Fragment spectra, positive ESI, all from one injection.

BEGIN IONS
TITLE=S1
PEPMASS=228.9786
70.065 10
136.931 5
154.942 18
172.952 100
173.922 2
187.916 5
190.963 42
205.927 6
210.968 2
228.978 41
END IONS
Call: Reads as inorganic or metal-containing ion. Estimated probability 0.80. Observed at 4.8 min.

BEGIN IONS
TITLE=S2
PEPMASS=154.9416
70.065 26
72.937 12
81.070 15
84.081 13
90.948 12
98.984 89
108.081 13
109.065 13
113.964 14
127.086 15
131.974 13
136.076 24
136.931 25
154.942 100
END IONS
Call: Precursor loses H2O to 136.931. Observed at 4.8 min.

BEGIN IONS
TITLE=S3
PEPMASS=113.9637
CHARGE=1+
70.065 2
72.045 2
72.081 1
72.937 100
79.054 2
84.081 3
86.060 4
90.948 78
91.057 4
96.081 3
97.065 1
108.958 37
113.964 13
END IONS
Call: Probably not a sample metabolite as such: iron adduct ion, FeC2H4NO+. Estimated probability 0.97. Observed at 4.9 min.

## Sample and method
Sample origin: Solanum lycopersicum
MS platform: Q Exactive
Method: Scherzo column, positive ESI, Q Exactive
Time: 48h
Material: Seedling
Extract: methanol-water (1:1)
Project: Tomato Endophyte Positive Mode
